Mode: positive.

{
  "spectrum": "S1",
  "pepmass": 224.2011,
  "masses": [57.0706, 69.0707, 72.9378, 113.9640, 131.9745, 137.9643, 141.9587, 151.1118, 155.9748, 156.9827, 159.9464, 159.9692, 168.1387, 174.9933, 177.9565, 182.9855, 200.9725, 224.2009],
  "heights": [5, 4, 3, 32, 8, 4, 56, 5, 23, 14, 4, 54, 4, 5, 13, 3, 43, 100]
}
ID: The ion is C14H26NO+. Much of the strong signal is not assigned to this ion. RT 22 s.

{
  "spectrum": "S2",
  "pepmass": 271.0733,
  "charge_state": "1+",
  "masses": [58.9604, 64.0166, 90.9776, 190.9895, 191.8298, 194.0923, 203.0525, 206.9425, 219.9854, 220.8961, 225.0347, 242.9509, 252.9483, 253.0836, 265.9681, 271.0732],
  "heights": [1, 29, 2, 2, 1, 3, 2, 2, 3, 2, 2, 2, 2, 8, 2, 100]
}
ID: Tentatively Dihydrokavain, COC1=CC(=O)OC(CCc2ccccc2)C1 (C14H16O3, [M+K]+). This ion alone may not settle the call. Confidence 0.58. RT 45 s.

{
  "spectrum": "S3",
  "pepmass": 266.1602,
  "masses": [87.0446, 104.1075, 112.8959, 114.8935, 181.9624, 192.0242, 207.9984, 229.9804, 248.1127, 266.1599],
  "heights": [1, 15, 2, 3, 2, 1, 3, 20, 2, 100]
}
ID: Precursor loses C6H10O5 to 104.1075. By mass alone: 104.1075 C5H14NO+. Commonly read as 104.1075 (choline), though other structures fit. RT 47 s.

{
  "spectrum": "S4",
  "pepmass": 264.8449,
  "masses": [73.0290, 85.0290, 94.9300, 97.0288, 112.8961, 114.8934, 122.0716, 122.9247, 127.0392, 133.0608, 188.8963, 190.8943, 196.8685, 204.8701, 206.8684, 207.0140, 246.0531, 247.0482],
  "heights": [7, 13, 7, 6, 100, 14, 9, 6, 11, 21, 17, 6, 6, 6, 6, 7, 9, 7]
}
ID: Unassigned. RT 47 s.

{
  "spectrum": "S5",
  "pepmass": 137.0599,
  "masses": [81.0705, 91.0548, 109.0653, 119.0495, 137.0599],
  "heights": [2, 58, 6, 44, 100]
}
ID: Tentatively Phenylacetic acid, O=C(O)Cc1ccccc1 (C8H8O2, [M+H]+). Confidence 0.69. RT 51 s.
Peak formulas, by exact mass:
  91.0548 C7H7+ (loss of CH2O2)
  109.0653 C7H9O+ (loss of CO)
  119.0495 C8H7O+ (loss of H2O)
  137.0599 precursor
Chance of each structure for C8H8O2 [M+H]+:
  Phenylacetic acid, O=C(O)Cc1ccccc1 (0.69)
  2'-Hydroxyacetophenone, CC(=O)c1ccccc1O (0.05)
  3,4-Dihydroxystyrene, C=Cc1ccc(O)c(O)c1 (0.04)
  none of these (0.22)

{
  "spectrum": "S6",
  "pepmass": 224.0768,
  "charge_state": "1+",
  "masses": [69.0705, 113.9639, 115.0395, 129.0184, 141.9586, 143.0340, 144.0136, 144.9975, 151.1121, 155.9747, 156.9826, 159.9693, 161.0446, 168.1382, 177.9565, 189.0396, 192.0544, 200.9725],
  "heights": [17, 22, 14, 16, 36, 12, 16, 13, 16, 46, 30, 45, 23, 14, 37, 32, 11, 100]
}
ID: C7H14NO7+; most likely C7H10O7 as [M+NH4]+. No structure assigned. RT 62 s.

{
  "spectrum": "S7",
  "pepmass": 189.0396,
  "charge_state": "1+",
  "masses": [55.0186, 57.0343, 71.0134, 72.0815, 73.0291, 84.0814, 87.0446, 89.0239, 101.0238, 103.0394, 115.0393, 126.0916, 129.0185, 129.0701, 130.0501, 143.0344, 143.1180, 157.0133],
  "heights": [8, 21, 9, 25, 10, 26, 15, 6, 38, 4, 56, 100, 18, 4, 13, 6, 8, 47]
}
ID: Precursor loses CH4O to 157.0133, C2H4O2 to 129.0185, C2H2O3 to 115.0393. By mass alone: 157.0133 C6H5O5+, 143.0344 C6H7O4+, 129.0185 C5H5O4+, 115.0393 C5H7O3+, 101.0238 C4H5O3+, 89.0239 C3H5O3+, 87.0446 C4H7O2+. RT 65 s.

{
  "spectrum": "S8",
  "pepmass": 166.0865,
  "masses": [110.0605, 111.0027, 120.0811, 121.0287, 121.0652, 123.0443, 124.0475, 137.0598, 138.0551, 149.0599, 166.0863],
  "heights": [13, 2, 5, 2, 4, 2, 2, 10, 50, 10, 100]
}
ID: Tentatively benzocaine, CCOC(=O)c1ccc(N)cc1 (C9H11NO2, [M+H]+). Confidence 0.62. RT 68 s.
Peak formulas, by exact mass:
  110.0605 C6H8NO+ (loss of C3H4O)
  120.0811 C8H10N+ (loss of CH2O2)
  121.0652 C8H9O+ (loss of CH3NO)
  123.0443 C7H7O2+ (loss of C2H5N)
  137.0598 C8H9O2+ (loss of CH3N)
  138.0551 C7H8NO2+ (loss of C2H4)
  149.0599 C9H9O2+ (loss of NH3)
  166.0863 precursor
Chance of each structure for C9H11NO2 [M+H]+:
  benzocaine, CCOC(=O)c1ccc(N)cc1 (0.62)
  Ethyl 3-aminobenzoate, CCOC(=O)c1cccc(N)c1 (0.10)
  none of these (0.28)

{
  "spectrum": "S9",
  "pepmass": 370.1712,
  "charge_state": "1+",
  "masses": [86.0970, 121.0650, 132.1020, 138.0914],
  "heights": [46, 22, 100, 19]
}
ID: Tentative composition C14H28NO10+. The call may need more than this one scan. Confidence 0.57. RT 69 s.
Peak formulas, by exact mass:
  121.0650 C8H9O+

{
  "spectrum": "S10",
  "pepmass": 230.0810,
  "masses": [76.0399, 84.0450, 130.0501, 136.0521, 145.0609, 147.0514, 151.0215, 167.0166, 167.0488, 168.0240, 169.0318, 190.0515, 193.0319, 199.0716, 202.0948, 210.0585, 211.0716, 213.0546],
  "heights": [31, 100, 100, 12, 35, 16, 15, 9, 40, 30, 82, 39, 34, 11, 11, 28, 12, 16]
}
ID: Precursor loses NH3 to 213.0546. By mass alone: 84.0450 C4H6NO+. Commonly read as 84.0450 (glutamate or glutamine fragment), though other structures fit. RT 73 s.

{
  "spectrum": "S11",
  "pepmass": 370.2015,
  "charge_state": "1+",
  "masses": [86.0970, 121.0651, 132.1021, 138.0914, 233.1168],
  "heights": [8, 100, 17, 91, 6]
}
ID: Tentative composition C22H28NO4+. Confidence 0.75. RT 74 s.
Peak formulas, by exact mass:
  86.0970 C5H12N+
  121.0651 C8H9O+
  132.1021 C6H14NO2+
  138.0914 C8H12NO+
  233.1168 C14H17O3+

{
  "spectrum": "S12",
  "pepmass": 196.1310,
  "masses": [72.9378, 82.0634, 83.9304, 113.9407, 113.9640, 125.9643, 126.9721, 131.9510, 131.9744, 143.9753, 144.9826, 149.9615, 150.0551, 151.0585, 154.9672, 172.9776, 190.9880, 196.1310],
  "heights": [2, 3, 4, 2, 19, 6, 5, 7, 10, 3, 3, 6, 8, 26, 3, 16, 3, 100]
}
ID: No annotation. RT 88 s.

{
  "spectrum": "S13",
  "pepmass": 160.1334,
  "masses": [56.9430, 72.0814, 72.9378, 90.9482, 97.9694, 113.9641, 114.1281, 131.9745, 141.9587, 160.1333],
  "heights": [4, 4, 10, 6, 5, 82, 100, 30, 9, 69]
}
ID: The ion is C8H18NO2+. RT 89 s.

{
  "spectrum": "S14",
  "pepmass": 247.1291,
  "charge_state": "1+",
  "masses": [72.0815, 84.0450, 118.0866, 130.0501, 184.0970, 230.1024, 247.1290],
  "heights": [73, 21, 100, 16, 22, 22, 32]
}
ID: [M+H]+ of C10H18N2O5, probably gamma-glutamylvaline, CC(C)C(NC(=O)CCC(N)C(=O)O)C(=O)O. Class: Carboxylic acids and derivatives. Confidence 0.70. RT 103 s.
Peak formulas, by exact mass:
  72.0815 C4H10N+ valine immonium
  84.0450 C4H6NO+
  118.0866 C5H12NO2+ (*NC(C(=O)O)C(C)C)
  130.0501 C5H8NO3+ (*C(=O)CCC(N)C(=O)O)
  184.0970 C9H14NO3+ (loss of CH5NO2)
  230.1024 C10H16NO5+ (loss of NH3)
  247.1290 precursor
Chance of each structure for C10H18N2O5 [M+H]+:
  gamma-glutamylvaline, CC(C)C(NC(=O)CCC(N)C(=O)O)C(=O)O (0.70)
  2-amino-5-[[(1S)-1-carboxybutyl]amino]-5-oxopentanoic acid, CCCC(NC(=O)CCC(N)C(=O)O)C(=O)O (0.04)
  none of these (0.26)

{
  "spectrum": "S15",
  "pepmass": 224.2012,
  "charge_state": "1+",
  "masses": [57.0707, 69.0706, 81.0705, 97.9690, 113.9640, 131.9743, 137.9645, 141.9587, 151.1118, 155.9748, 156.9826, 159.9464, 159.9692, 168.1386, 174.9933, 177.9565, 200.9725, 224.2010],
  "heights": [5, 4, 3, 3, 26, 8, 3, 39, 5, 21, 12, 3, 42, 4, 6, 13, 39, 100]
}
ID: The ion is C14H26NO+. Much of the strong signal is not assigned to this ion. RT 117 s.

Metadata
Source: Piper sarmentosum
Acquired on: Q Exactive
Run details: material: leaf
Project: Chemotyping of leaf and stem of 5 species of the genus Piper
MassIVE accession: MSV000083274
